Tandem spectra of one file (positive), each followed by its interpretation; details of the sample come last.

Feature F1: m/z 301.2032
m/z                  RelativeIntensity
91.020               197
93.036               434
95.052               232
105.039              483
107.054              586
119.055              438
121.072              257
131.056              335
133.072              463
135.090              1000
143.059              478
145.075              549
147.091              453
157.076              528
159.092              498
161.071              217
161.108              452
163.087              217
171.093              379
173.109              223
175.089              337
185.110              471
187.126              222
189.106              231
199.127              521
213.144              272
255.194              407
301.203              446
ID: Small ions: 159.092 C10H11N2+, 157.076 C10H9N2+. Retention time: 6.7 min.

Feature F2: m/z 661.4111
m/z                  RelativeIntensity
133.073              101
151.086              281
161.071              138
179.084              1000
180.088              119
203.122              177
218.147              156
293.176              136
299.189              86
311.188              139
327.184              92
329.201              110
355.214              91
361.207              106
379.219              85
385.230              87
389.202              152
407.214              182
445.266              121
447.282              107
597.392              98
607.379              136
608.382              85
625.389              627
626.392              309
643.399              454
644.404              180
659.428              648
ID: Losses from the precursor: H2O to 643.399, 2 H2O to 625.389, 3 H2O to 607.379. Retention time: 6.5 min.

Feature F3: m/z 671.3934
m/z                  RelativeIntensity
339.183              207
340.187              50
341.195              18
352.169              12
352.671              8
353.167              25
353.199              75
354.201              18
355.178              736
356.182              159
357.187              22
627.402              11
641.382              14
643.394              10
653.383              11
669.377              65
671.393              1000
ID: Best ion formula, uncertain: C40H56NaO7+. Another ion of the same compound would help confirm this. Retention time: 6.4 min.

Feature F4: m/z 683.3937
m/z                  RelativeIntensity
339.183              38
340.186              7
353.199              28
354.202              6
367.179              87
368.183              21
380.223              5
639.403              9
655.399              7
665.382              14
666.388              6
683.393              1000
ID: Losses from the precursor: H2O to 665.382, CO2 to 639.403. Retention time: 6.4 min.

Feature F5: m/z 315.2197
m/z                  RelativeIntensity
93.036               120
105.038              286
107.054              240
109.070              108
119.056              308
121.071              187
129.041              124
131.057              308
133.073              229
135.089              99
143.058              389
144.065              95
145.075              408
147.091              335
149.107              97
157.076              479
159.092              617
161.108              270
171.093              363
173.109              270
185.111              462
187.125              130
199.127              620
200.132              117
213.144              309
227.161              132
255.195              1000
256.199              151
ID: Small ions: 159.092 C10H11N2+, 157.076 C10H9N2+. Retention time: 6.6 min.

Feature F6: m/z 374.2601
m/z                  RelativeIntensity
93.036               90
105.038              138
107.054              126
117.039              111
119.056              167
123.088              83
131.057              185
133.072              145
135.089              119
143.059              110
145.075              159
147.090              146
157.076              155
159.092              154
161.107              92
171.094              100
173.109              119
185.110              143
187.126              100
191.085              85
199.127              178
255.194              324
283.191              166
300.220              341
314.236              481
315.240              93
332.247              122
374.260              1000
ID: Small ions: 161.107 C10H13N2+, 159.092 C10H11N2+, 157.076 C10H9N2+. Retention time: 6.6 min.

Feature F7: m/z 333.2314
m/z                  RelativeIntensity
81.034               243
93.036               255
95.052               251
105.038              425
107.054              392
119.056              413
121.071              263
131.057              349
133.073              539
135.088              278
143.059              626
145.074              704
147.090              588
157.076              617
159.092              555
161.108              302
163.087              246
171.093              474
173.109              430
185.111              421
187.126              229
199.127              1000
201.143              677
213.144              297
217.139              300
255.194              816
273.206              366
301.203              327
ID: Small ions: 159.092 C10H11N2+, 157.076 C10H9N2+, 81.034 C5H5O+. Retention time: 6.5 min.

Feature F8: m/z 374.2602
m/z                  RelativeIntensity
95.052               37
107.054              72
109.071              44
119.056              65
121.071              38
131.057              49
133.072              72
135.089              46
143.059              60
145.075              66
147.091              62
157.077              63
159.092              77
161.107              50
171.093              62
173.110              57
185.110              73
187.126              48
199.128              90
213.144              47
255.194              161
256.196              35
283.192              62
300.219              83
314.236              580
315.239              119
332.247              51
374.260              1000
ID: Small ions: 161.107 C10H13N2+, 159.092 C10H11N2+. Retention time: 6.6 min.

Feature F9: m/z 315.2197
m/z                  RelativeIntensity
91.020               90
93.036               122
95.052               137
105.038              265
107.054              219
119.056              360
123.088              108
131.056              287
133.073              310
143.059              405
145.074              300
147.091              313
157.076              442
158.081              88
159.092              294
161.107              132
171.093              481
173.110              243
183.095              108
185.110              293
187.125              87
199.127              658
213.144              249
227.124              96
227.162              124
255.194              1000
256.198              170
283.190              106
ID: No annotation. Retention time: 6.7 min.

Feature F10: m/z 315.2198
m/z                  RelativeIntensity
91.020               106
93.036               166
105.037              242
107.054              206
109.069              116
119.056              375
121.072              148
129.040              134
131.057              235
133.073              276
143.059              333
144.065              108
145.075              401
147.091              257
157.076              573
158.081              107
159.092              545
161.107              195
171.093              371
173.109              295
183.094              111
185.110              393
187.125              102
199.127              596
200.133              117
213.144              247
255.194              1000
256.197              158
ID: Not annotated. Retention time: 6.6 min.

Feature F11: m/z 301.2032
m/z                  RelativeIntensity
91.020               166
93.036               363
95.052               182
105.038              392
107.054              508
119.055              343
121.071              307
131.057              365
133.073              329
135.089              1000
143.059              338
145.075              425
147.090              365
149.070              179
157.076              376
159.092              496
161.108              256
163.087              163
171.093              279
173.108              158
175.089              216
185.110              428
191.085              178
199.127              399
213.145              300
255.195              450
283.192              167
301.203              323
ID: Losses from the precursor: H2O to 283.192. Small ions: 159.092 C10H11N2+, 157.076 C10H9N2+. Retention time: 6.6 min.

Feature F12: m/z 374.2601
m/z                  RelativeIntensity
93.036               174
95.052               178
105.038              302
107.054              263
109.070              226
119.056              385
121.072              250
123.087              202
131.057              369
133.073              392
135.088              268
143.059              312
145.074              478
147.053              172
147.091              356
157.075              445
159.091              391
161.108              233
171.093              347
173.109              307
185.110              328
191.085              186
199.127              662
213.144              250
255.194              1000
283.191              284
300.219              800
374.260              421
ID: Small ions: 161.108 C10H13N2+, 159.091 C10H11N2+. Retention time: 6.5 min.

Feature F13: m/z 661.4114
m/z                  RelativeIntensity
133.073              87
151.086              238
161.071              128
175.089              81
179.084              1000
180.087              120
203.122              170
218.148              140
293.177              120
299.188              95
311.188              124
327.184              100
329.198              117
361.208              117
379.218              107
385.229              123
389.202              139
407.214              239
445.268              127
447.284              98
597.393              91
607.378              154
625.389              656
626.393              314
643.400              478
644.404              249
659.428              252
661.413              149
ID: Losses from the precursor: H2O to 643.400, 2 H2O to 625.389, 3 H2O to 607.378. Retention time: 6.5 min.

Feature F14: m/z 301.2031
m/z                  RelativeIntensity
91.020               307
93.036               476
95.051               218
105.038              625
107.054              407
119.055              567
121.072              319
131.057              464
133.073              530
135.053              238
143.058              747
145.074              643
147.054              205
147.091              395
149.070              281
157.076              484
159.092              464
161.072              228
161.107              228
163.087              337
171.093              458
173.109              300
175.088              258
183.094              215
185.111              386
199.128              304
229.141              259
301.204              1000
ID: Small ions: 161.107 C10H13N2+, 159.092 C10H11N2+, 157.076 C10H9N2+. Retention time: 6.6 min.

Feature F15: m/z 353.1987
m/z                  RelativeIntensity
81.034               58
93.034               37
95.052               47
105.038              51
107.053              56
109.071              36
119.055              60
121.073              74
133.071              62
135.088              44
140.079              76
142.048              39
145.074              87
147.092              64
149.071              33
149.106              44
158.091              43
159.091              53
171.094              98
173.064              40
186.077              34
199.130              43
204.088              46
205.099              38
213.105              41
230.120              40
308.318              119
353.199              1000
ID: Small ions: 93.034 C6H5O+. Retention time: 6.5 min.

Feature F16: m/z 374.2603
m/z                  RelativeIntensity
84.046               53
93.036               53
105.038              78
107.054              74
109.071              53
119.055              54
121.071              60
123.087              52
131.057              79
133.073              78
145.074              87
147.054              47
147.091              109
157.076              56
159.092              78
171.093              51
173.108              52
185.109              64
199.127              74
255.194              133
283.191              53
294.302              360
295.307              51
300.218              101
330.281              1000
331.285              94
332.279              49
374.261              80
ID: Losses from the precursor: SO3 to 294.302. Small ions: 173.108 C11H13N2+, 157.076 C10H9N2+. Retention time: 6.7 min.

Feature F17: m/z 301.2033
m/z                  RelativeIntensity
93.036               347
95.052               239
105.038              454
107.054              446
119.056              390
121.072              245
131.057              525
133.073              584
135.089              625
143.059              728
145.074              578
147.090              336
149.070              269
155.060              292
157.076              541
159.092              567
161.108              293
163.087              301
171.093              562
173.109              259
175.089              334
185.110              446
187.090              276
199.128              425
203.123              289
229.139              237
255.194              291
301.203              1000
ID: Small ions: 161.108 C10H13N2+, 159.092 C10H11N2+, 157.076 C10H9N2+. Retention time: 6.6 min.

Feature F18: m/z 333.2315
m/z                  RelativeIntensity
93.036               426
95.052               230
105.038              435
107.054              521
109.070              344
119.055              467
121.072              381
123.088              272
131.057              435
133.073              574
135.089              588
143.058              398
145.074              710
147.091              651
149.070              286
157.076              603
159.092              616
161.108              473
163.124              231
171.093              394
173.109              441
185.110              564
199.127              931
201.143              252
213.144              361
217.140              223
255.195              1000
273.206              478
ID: Small ions: 161.108 C10H13N2+, 159.092 C10H11N2+, 157.076 C10H9N2+. Retention time: 6.7 min.

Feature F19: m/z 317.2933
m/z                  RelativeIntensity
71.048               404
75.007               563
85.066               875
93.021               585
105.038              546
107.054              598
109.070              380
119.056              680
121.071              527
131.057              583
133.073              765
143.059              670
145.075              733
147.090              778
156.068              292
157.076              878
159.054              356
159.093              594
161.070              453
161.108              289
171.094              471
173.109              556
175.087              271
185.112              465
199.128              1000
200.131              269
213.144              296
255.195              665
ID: Small ions: 75.007 C2H3O3+. Retention time: 6.5 min.

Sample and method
Sample origin: Sarcophyton glaucum
MS platform: maXis
Setting: Wonder Channel
Material: soft coral crude extract
Extract: dichloromethane-methanol (1:1)
Strain: S. glaucum clade F
Method: C18 reverse phase, ESI positive, maXis
Latitude and longitude as deposited: 7.18 N, 134.36 E
Title: Sarcophyton coral samples from Palau
